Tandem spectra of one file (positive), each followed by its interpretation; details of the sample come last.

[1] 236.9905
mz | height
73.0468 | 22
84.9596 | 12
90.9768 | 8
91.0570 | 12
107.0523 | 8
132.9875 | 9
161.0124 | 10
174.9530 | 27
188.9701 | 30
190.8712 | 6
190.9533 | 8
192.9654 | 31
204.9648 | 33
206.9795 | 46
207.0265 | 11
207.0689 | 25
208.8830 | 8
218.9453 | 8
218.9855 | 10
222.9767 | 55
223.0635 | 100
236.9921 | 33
Likely inorganic or metal-containing ion. Estimated probability 0.80. The spectrum may be mixed. Elutes at 1.6 min. Energy setting: 32.

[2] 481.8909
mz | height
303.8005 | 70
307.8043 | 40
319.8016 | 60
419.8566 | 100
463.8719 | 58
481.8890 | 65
Likely inorganic or metal-containing ion. Estimated probability 0.80. Elutes at 1.6 min. Energy setting: 32.

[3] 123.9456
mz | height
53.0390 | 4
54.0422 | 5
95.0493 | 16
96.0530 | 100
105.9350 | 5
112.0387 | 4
Probably not a sample metabolite as such: iron adduct ion, FeH4O4+. This scan alone may not settle the call. Estimated probability 0.94. Elutes at 1.6 min. Energy setting: 32.

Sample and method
Organism or sample type: Homo sapiens
Instrument: Thermo Q Exactive HF-X Orbitrap
Material: NIST SRM 1950 blood plasma
Run type: standard
Run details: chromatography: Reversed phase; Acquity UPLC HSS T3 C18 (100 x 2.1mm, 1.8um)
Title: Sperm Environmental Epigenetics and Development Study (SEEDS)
